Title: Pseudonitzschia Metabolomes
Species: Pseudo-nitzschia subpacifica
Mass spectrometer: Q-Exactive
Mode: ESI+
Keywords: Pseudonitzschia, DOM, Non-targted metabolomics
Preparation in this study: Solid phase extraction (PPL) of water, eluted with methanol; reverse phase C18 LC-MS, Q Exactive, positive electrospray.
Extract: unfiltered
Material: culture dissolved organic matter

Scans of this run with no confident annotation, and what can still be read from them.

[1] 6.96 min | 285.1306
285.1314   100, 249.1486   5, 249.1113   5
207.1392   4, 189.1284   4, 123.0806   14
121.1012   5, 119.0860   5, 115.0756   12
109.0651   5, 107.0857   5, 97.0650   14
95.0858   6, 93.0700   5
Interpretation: Ion formula probably C12H22NaO6+. Another ion of the same compound would help confirm this. Confidence 0.80.
Peaks:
- 93.0700 C7H9+
- 95.0858 C7H11+
- 97.0650 C6H9O+
- 107.0857 C8H11+
- 109.0651 C7H9O+
- 115.0756 C6H11O2+
- 119.0860 C9H11+
- 121.1012 C9H13+
- 123.0806 C8H11O+
- 285.1314 precursor

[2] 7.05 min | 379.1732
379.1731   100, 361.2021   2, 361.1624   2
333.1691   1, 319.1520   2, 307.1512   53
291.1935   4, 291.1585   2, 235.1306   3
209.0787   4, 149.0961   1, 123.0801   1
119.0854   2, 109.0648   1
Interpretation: Likely formula C18H28O7 ([M+Na]+, ion C18H28NaO7+). Confidence 0.84.
Peaks:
- 209.0787 C9H14NaO4+
- 235.1306 C12H20NaO3+
- 291.1935 C16H28NaO3+ (C2O4 lost)
- 307.1512 C15H24NaO5+ (C3H4O2 lost)
- 379.1731 precursor

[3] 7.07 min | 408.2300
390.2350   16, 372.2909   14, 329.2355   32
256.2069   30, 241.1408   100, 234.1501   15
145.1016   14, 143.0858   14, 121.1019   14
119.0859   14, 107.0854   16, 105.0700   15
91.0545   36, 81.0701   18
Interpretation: Small ions: 145.1016 C11H13+, 143.0858 C11H11+, 121.1019 C9H13+, 119.0859 C9H11+, 107.0854 C8H11+, 105.0700 C8H9+, 91.0545 C7H7+, 81.0701 C6H9+. Possible markers: 91.0545 (benzyl or tropylium).

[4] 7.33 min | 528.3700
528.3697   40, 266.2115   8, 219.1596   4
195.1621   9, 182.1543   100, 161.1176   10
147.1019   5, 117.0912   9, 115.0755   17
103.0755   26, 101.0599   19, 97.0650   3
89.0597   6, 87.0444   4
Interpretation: Small ions: 161.1176 C8H17O3+, 147.1019 C7H15O3+, 117.0912 C6H13O2+, 115.0755 C6H11O2+, 103.0755 C5H11O2+, 101.0599 C5H9O2+, 89.0597 C4H9O2+. Formula candidates: C32H50NO5+ (100% of fragment height).

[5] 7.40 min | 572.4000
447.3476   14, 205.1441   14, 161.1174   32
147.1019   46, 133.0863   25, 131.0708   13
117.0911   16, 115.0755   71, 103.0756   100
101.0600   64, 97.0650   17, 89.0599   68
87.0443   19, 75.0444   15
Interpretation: Ion formula probably C27H58NO11+. The call may need more than this one scan. Confidence 0.65.
Peaks:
- 75.0444 C3H7O2+
- 87.0443 C4H7O2+
- 89.0599 C4H9O2+
- 97.0650 C6H9O+
- 101.0600 C5H9O2+
- 103.0756 C5H11O2+
- 115.0755 C6H11O2+
- 117.0911 C6H13O2+
- 131.0708 C6H11O3+
- 133.0863 C6H13O3+
- 147.1019 C7H15O3+
- 161.1174 C8H17O3+
- 205.1441 C10H21O4+
Possible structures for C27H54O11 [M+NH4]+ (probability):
- CC(O)COC(C)COC(C)COC(C)COC(C)COC(C)COC(C)COC(C)COC(C)C(=O)O (in silico) 0.07
- CC(O)COC(C)COC(C)COC(C)COC(C)COC(C)COC(C)COC(C)COCCC(=O)O 0.04
- CC(O)COC(C)COC(C)COC(C)C(=O)OC(C)COC(C)COC(C)COC(C)COC(C)CO 0.04
- something else 0.85

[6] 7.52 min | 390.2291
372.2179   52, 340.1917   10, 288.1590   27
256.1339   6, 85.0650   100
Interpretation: Mass differences fit H2O to 372.2179. Formula candidates: C22H32NO5+ (90% of fragment height). Assuming C22H32NO5+: main product ions: 372.2179 C22H30NO4+, 340.1917 C21H26NO3+, 288.1590 C17H22NO3+, 256.1339 C16H18NO2+, 85.0650 C5H9O+.

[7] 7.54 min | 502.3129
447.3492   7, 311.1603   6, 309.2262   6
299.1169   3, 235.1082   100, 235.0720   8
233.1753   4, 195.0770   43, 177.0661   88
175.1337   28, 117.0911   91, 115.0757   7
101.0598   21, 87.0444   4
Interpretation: Small ions: 117.0911 C6H13O2+, 115.0757 C6H11O2+, 101.0598 C5H9O2+.

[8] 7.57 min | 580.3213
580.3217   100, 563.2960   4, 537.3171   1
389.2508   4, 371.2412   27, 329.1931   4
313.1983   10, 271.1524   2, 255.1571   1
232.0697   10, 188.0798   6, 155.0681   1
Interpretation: Mass differences fit NH3 to 563.2960. Formula candidates: C27H47N3NaO9+ (100% of fragment height). Top candidate: [M+Na]+ of C27H47N3O9. Assuming C27H47N3NaO9+: fragments: 563.2960 C27H44N2NaO9+, 537.3171 C26H46N2NaO8+, 389.2508 C18H38NaO7+, 371.2412 C18H36NaO6+, 271.1524 C12H24NaO5+, 232.0697 C9H11N3NaO3+, 188.0798 C8H11N3NaO+.

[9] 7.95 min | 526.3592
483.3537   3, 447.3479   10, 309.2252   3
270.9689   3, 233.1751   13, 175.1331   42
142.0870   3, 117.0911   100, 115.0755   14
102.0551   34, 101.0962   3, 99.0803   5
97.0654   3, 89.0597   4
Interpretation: Formula candidates: C25H52NO10+ (82% of fragment height). Assuming C25H52NO10+: main product ions: 233.1751 C12H25O4+, 175.1331 C9H19O3+, 117.0911 C6H13O2+, 115.0755 C6H11O2+, 99.0803 C6H11O+.

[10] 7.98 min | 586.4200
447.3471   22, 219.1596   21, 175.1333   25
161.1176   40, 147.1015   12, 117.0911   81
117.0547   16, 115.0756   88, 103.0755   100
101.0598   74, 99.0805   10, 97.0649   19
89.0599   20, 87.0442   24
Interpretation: Small ions: 161.1176 C8H17O3+, 147.1015 C7H15O3+, 117.0911 C6H13O2+, 117.0547 C5H9O3+, 115.0756 C6H11O2+, 103.0755 C5H11O2+, 101.0598 C5H9O2+, 99.0805 C6H11O+, 97.0649 C6H9O+, 89.0599 C4H9O2+, 87.0442 C4H7O2+. Possible markers: 89.0599 (polyethylene glycol unit).

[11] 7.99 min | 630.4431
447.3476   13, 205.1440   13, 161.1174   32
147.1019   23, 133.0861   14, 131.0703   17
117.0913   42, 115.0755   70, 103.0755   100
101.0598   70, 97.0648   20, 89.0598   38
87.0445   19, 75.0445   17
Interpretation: Small ions: 161.1174 C8H17O3+, 147.1019 C7H15O3+, 133.0861 C6H13O3+, 131.0703 C6H11O3+, 117.0913 C6H13O2+, 115.0755 C6H11O2+, 103.0755 C5H11O2+, 101.0598 C5H9O2+, 97.0648 C6H9O+, 89.0598 C4H9O2+, 87.0445 C4H7O2+, 75.0445 C3H7O2+. Possible markers: 89.0598 (polyethylene glycol unit). Formula candidates: C30H64NO12+ (96% of fragment height).

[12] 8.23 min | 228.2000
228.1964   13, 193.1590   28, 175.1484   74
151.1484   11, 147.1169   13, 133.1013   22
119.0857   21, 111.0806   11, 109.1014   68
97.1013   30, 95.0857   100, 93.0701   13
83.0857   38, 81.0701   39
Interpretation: Unassigned.

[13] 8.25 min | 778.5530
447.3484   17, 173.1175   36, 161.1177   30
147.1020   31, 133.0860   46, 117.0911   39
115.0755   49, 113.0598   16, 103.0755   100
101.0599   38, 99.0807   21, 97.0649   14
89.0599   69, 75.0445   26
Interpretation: Small ions: 173.1175 C9H17O3+, 161.1177 C8H17O3+, 147.1020 C7H15O3+, 133.0860 C6H13O3+, 117.0911 C6H13O2+, 115.0755 C6H11O2+, 113.0598 C6H9O2+, 103.0755 C5H11O2+, 101.0599 C5H9O2+, 99.0807 C6H11O+, 97.0649 C6H9O+, 89.0599 C4H9O2+, 75.0445 C3H7O2+. Possible markers: 133.0860 (polyethylene glycol unit), 89.0599 (polyethylene glycol unit).

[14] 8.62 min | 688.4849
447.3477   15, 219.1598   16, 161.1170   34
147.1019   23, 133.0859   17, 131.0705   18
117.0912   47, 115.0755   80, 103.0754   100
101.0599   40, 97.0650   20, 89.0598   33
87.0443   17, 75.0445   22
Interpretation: Small ions: 161.1170 C8H17O3+, 147.1019 C7H15O3+, 133.0859 C6H13O3+, 131.0705 C6H11O3+, 117.0912 C6H13O2+, 115.0755 C6H11O2+, 103.0754 C5H11O2+, 101.0599 C5H9O2+, 97.0650 C6H9O+, 89.0598 C4H9O2+, 87.0443 C4H7O2+, 75.0445 C3H7O2+. Possible markers: 133.0859 (polyethylene glycol unit), 89.0598 (polyethylene glycol unit). Formula candidates: C33H70NO13+ (96% of fragment height).

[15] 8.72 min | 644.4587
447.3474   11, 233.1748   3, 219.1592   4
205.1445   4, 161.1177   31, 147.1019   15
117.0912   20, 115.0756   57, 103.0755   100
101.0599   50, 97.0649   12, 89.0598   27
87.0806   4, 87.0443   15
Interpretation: Formula candidates: C31H66NO12+ (86% of fragment height). Top candidate: [M+NH4]+ of C31H62O12. Assuming C31H66NO12+: fragment formulas: 219.1592 C11H23O4+, 161.1177 C8H17O3+, 147.1019 C7H15O3+, 117.0912 C6H13O2+, 115.0756 C6H11O2+, 103.0755 C5H11O2+, 101.0599 C5H9O2+, 97.0649 C6H9O+, 89.0598 C4H9O2+, 87.0443 C4H7O2+.

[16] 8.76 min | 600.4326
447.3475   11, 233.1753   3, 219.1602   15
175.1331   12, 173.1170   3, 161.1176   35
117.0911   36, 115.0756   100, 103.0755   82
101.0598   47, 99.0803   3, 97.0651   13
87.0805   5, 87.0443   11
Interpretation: Ion formula probably C29H62NO11+. Confidence 0.61.
Peaks:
- 87.0443 C4H7O2+
- 87.0805 C5H11O+
- 97.0651 C6H9O+
- 101.0598 C5H9O2+
- 103.0755 C5H11O2+
- 115.0756 C6H11O2+
- 117.0911 C6H13O2+
- 161.1176 C8H17O3+
- 175.1331 C9H19O3+
- 219.1602 C11H23O4+

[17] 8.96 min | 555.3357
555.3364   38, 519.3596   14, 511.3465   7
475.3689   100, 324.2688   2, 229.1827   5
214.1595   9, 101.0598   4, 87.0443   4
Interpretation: Mass differences fit HCl to 519.3596, HPO3 to 475.3689.

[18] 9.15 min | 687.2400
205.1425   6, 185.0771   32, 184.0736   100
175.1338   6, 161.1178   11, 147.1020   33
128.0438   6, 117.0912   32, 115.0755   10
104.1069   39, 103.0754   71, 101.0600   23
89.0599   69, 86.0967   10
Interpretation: Small ions: 161.1178 C8H17O3+, 147.1020 C7H15O3+, 117.0912 C6H13O2+, 115.0755 C6H11O2+, 104.1069 C5H14NO+, 103.0754 C5H11O2+, 101.0600 C5H9O2+, 89.0599 C4H9O2+, 86.0967 C5H12N+. Possible markers: 104.1069 (choline), 89.0599 (polyethylene glycol unit). Formula candidates: C33H39N2O14+ (80% of fragment height).

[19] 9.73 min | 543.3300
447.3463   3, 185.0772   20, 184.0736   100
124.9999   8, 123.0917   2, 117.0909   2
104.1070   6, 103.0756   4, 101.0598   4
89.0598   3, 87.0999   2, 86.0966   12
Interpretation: Small ions: 104.1070 C5H14NO+, 86.0966 C5H12N+.

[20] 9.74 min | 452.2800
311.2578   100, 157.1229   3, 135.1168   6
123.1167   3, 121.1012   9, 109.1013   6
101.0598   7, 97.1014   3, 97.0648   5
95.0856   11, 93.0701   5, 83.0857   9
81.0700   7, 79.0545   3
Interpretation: Formula candidates: C28H38NO4+ (97% of fragment height). Assuming C28H38NO4+: fragment formulas: 135.1168 C10H15+, 121.1012 C9H13+, 109.1013 C8H13+, 101.0598 C5H9O2+, 97.0648 C6H9O+, 95.0856 C7H11+, 93.0701 C7H9+, 83.0857 C6H11+, 81.0700 C6H9+.

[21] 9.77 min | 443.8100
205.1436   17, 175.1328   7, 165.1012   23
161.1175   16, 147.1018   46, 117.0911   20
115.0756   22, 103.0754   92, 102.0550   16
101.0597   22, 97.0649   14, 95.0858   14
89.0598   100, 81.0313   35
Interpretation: Small ions: 161.1175 C8H17O3+, 147.1018 C7H15O3+, 117.0911 C6H13O2+, 115.0756 C6H11O2+, 103.0754 C5H11O2+, 102.0550 C4H8NO2+, 101.0597 C5H9O2+, 97.0649 C6H9O+, 95.0858 C7H11+, 89.0598 C4H9O2+. Possible markers: 89.0598 (polyethylene glycol unit).

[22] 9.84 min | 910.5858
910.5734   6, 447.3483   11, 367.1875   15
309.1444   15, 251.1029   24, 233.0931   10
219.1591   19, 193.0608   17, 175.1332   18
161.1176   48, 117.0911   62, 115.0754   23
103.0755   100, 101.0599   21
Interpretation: Small ions: 161.1176 C8H17O3+, 117.0911 C6H13O2+, 115.0754 C6H11O2+, 103.0755 C5H11O2+, 101.0599 C5H9O2+.

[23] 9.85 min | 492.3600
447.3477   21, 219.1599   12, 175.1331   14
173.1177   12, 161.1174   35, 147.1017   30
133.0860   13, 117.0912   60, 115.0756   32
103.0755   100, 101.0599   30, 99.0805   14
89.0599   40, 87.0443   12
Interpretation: Small ions: 173.1177 C9H17O3+, 161.1174 C8H17O3+, 147.1017 C7H15O3+, 133.0860 C6H13O3+, 117.0912 C6H13O2+, 115.0756 C6H11O2+, 103.0755 C5H11O2+, 101.0599 C5H9O2+, 99.0805 C6H11O+, 89.0599 C4H9O2+, 87.0443 C4H7O2+. Possible markers: 89.0599 (polyethylene glycol unit).

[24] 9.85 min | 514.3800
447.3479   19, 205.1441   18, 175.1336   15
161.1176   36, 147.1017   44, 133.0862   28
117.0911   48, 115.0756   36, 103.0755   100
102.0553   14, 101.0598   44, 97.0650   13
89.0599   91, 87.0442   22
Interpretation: Small ions: 161.1176 C8H17O3+, 147.1017 C7H15O3+, 133.0862 C6H13O3+, 117.0911 C6H13O2+, 115.0756 C6H11O2+, 103.0755 C5H11O2+, 102.0553 C4H8NO2+, 101.0598 C5H9O2+, 97.0650 C6H9O+, 89.0599 C4H9O2+, 87.0442 C4H7O2+. Possible markers: 133.0862 (polyethylene glycol unit), 89.0599 (polyethylene glycol unit).

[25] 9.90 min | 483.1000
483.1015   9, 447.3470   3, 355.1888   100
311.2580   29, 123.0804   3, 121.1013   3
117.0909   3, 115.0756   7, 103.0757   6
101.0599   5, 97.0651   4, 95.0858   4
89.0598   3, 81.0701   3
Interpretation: Small ions: 115.0756 C6H11O2+, 103.0757 C5H11O2+.

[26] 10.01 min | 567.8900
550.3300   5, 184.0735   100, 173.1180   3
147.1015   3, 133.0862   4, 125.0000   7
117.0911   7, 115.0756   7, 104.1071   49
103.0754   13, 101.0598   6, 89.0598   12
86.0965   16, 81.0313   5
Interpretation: Small ions: 117.0911 C6H13O2+, 115.0756 C6H11O2+, 104.1071 C5H14NO+, 103.0754 C5H11O2+, 101.0598 C5H9O2+, 89.0598 C4H9O2+, 86.0965 C5H12N+. Possible markers: 104.1071 (choline).

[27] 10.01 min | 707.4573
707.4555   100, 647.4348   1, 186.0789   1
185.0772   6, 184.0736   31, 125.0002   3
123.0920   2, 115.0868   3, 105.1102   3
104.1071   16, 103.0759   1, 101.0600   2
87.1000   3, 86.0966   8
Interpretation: Small ions: 123.0920 C7H11N2+, 115.0868 C5H11N2O+, 104.1071 C5H14NO+, 101.0600 C5H9O2+, 86.0966 C5H12N+. Possible markers: 104.1071 (choline).

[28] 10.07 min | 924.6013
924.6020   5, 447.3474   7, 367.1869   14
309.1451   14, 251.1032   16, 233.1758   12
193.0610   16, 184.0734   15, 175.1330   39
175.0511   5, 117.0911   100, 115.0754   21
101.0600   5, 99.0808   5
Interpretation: Small ions: 117.0911 C6H13O2+, 115.0754 C6H11O2+, 101.0600 C5H9O2+, 99.0808 C6H11O+.

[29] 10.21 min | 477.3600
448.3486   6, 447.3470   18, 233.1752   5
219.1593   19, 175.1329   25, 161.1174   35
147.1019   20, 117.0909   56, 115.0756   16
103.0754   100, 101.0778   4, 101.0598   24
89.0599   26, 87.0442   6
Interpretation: Small ions: 161.1174 C8H17O3+, 147.1019 C7H15O3+, 117.0909 C6H13O2+, 115.0756 C6H11O2+, 103.0754 C5H11O2+, 101.0598 C5H9O2+, 89.0599 C4H9O2+, 87.0442 C4H7O2+. Possible markers: 89.0599 (polyethylene glycol unit).
